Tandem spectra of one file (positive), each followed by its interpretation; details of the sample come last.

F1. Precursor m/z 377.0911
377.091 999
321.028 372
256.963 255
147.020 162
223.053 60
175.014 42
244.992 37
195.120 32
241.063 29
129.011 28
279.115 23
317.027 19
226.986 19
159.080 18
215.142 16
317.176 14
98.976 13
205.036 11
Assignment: Reads as iron adduct ion (FeC17H23NO5+). Retention time: 2.1 min.

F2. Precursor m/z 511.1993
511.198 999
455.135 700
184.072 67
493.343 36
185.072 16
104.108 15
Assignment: C23H38NaO7P2+; most likely C23H38O7P2 as [M+Na]+. No structure assigned. Another ion of the same compound would help confirm this. Retention time: 2.1 min.
Annotated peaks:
455.135 C19H30NaO7P2+ (C4H8 lost)
511.198 C23H38NaO7P2+ precursor

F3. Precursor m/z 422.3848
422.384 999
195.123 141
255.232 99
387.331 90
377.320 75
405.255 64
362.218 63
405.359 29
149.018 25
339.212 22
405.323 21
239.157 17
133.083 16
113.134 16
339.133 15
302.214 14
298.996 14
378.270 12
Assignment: C23H52NO5+; most likely C23H48O5 as [M+NH4]+. No structure assigned. Retention time: 2.1 min.

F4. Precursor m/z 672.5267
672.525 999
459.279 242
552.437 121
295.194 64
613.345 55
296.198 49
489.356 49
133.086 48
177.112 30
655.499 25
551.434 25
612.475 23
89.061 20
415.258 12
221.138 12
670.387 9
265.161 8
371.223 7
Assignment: Tentative composition C34H74NO11+. Likely class: Organooxygen compounds. Retention time: 2.2 min.
Annotated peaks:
133.086 C6H13O3+
177.112 C8H17O4+
221.138 C10H21O5+
295.194 C20H25NO+•
296.198 C17H28O4+•
459.279 C20H43O11+
552.437 C33H60O6+•
655.499 C34H71O11+ (NH3 lost)
672.525 C34H74NO11+ precursor

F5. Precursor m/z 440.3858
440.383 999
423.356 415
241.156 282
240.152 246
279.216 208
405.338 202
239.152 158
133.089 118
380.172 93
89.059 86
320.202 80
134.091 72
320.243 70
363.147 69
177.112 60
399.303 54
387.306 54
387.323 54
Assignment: Low-mass fragments fit 89.059 C4H9O2+. Commonly read as 89.059 (polyethylene glycol unit), though other structures fit. No formula scored well. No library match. Retention time: 2.2 min.

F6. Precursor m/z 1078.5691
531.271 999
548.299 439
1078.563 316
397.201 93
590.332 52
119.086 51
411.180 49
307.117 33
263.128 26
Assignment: Tentative composition C66H80NO12+. Another ion of the same compound would help confirm this. Some main peaks are unassigned, so the spectrum may be mixed. Retention time: 2.1 min.

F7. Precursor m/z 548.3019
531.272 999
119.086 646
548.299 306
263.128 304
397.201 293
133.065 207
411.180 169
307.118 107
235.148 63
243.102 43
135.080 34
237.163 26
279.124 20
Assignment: C33H42NO6+; most likely C33H38O6 as [M+NH4]+. No structure assigned. Retention time: 2.1 min.
Annotated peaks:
119.086 C9H11+
133.065 C9H9O+
235.148 C18H19+
243.102 C15H15O3+
263.128 C15H19O4+
307.118 C16H19O6+
397.201 C24H29O5+ (C9H13NO lost)
411.180 C24H27O6+ (C9H15N lost)
531.272 C33H39O6+ (NH3 lost)
548.299 C33H42NO6+ precursor

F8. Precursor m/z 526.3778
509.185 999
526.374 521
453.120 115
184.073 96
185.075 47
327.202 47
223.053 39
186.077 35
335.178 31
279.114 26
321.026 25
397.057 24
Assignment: Tentative composition C26H55NO7P+. What was isolated is the M+2 isotope of that ion. Retention time: 2.2 min.

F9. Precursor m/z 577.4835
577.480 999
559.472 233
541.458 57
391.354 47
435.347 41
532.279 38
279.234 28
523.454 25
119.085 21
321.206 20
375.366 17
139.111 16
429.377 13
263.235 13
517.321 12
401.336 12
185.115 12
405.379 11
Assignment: Tentative composition C36H65O5+. This scan alone may not settle the call. Retention time: 2.4 min.
Annotated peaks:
119.085 C9H11+
321.206 C19H29O4+
435.347 C27H47O4+ (C9H18O lost)
523.454 C36H59O2+ (3 H2O lost)
559.472 C36H63O4+ (H2O lost)
577.480 C36H65O5+ precursor

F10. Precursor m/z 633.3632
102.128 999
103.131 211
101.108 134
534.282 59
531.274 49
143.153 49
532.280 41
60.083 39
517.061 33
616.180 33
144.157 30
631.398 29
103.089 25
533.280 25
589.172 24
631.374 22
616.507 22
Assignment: Low-mass fragments fit 102.128 C6H16N+, 101.108 C5H13N2+. No formula scored well. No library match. Retention time: 2.1 min.

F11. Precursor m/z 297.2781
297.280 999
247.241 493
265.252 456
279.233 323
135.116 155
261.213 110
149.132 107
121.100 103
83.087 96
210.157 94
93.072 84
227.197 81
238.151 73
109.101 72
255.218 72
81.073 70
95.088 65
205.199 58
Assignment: Neutral losses: CH4O to 265.252. Low-mass fragments fit 109.101 C8H13+. No formula scored well. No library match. Retention time: 2.4 min.

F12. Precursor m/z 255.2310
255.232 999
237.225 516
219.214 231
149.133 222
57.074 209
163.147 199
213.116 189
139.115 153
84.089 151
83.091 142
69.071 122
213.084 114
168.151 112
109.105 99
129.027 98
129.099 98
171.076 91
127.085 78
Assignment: Tentative composition C16H31O2+. Retention time: 2.1 min.

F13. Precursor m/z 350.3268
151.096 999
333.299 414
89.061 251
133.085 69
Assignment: [M+NH4]+ of C19H40O4; a weak lead is 2-[2-(2-tridecoxyethoxy)ethoxy]ethanol, CCCCCCCCCCCCCOCCOCCOCCO or something close to it. Retention time: 2.2 min.
Ranked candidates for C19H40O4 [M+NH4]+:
2-[2-(2-tridecoxyethoxy)ethoxy]ethanol, CCCCCCCCCCCCCOCCOCCOCCO, p=0.51
other, p=0.49
Annotated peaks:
151.096 C6H15O4+ (C13H29N lost)
333.299 C19H41O4+ (NH3 lost)

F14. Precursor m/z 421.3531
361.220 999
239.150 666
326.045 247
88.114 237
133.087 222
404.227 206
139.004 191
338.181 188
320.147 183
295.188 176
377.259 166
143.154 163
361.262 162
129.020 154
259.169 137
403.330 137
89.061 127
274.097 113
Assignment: Tentative composition C23H49O6+. This scan alone may not settle the call. Retention time: 2.1 min.

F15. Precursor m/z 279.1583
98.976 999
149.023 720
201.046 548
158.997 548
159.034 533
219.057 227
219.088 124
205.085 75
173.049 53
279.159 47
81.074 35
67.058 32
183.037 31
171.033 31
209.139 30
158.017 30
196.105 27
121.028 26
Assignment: Reads as calcium adduct ion (CaC10H27N2O4+). Retention time: 2.4 min.

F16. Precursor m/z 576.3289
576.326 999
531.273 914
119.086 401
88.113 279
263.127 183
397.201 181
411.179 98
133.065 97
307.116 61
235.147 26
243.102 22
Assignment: Neutral losses: C2H7N to 531.273. Low-mass fragments fit 119.086 C9H11+. No formula scored well. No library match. Retention time: 2.1 min.

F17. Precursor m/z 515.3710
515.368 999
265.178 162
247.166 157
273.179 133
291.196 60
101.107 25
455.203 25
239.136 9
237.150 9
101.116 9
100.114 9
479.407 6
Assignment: Tentative composition C30H52NaO5+. This scan alone may not settle the call. Retention time: 2.3 min.
Annotated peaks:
237.150 C14H21O3+
247.166 C14H24NaO2+
265.178 C14H26NaO3+
291.196 C18H27O3+
515.368 C30H52NaO5+ precursor

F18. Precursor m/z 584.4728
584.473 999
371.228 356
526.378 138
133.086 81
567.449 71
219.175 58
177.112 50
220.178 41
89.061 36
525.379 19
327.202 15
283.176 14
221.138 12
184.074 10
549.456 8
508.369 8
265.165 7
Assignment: [M+NH4]+ of C30H62O9; a weak lead is CCCCCCCCCCCCCCOCCOCCOCCOCCOCCOCCOCCOCCO or something close to it. Likely class: Organooxygen compounds. Retention time: 2.4 min.
Ranked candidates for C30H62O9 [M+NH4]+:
CCCCCCCCCCCCCCOCCOCCOCCOCCOCCOCCOCCOCCO, p=0.39
CCCCCCCCCCCCC(C)OCCOCCOCCOCCOCCOCCOCCOCCO (in silico), p=0.05
other, p=0.56
Annotated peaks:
133.086 C6H13O3+
177.112 C8H17O4+
219.175 C15H23O+
327.202 C14H31O8+
371.228 C16H35O9+
567.449 C30H63O9+ (NH3 lost)
584.473 C30H66NO9+ precursor

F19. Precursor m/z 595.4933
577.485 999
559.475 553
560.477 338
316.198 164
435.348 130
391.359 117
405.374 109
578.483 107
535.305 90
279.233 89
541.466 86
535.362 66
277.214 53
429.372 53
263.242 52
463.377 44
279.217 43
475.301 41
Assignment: C36H67O6+; most likely C36H66O6 as [M+H]+. No structure assigned. Retention time: 2.2 min.
Annotated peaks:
279.217 C14H31O5+
279.233 C18H31O2+
391.359 C26H47O2+
405.374 C27H49O2+ (C9H18O4 lost)
435.348 C27H47O4+ (C9H20O2 lost)
463.377 C29H51O4+ (C7H16O2 lost)
559.475 C36H63O4+ (2 H2O lost)
560.477 C36H64O4+•
577.485 C36H65O5+ (H2O lost)

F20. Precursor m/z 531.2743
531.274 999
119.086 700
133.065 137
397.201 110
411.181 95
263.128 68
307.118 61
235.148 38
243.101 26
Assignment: Tentative composition C33H39O6+. Another ion of the same compound would help confirm this. Retention time: 2.1 min.
Annotated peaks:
119.086 C9H11+
133.065 C9H9O+
235.148 C18H19+
263.128 C15H19O4+
307.118 C16H19O6+
397.201 C24H29O5+ (C9H10O lost)
411.181 C24H27O6+ (C9H12 lost)
531.274 C33H39O6+ precursor

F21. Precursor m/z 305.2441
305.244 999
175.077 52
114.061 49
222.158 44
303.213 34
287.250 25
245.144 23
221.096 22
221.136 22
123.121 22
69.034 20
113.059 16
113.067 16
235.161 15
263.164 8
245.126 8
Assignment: Tentative composition C18H34NaO2+. Another ion of the same compound would help confirm this. Retention time: 2.4 min.

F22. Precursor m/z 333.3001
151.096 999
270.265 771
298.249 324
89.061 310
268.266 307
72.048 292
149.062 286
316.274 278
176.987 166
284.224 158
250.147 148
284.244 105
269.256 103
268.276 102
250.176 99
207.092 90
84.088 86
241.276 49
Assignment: Composition C19H41O4+; not identified further. This scan alone may not settle the call. Retention time: 2.2 min.

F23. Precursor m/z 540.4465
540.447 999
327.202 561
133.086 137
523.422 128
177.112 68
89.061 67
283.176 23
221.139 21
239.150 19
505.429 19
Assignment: C28H62NO8+; most likely C28H58O8 as [M+NH4]+. No structure assigned. Retention time: 2.4 min.
Ranked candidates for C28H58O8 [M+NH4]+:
CCCCCCCCCCCCCCOCCOCCOCCOCCOCCOCCOCCO, p=0.26
CCCCCCCCCCCCC(C)OCCOCCOCCOCCOCCOCCOCCO (in silico), p=0.06
other, p=0.68
Annotated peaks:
283.176 C12H27O7+
327.202 C14H31O8+
523.422 C28H59O8+ (NH3 lost)
540.447 C28H62NO8+ precursor

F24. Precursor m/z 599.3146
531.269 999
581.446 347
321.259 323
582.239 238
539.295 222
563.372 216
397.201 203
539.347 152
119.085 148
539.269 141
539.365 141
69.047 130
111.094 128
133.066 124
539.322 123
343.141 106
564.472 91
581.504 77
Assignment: Neutral losses: C2H4O2 to 539.295. Low-mass fragments fit 119.085 C9H11+. No formula scored well. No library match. Retention time: 2.2 min.

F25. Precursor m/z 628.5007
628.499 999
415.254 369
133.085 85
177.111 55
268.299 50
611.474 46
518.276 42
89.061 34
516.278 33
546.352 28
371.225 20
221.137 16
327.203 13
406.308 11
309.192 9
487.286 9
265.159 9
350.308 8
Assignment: C32H70NO10+; most likely C32H66O10 as [M+NH4]+. No structure assigned. Retention time: 2.2 min.
Ranked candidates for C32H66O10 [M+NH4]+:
CCCCCCCCCCCCCCOCCOCCOCCOCCOCCOCCOCCOCCOCCO, p=0.44
CCCCCCCCCCCCC(C)OCCOCCOCCOCCOCCOCCOCCOCCOCCO (in silico), p=0.03
other, p=0.53
Annotated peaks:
89.061 C4H9O2+
133.085 C6H13O3+
177.111 C8H17O4+
221.137 C10H21O5+
268.299 C18H38N+
415.254 C18H39O10+
611.474 C32H67O10+ (NH3 lost)
628.499 C32H70NO10+ precursor

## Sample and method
Organism or sample type: Homo sapiens
Study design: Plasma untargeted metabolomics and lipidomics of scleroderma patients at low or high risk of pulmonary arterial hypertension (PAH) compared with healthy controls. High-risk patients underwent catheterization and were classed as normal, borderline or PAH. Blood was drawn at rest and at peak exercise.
Sample metadata: material: plasma; clinical group: scleroderma, high risk, borderline pulmonary pressures; method: reversed-phase LC-MS, positive mode, QTOF; treatment: rest
Project: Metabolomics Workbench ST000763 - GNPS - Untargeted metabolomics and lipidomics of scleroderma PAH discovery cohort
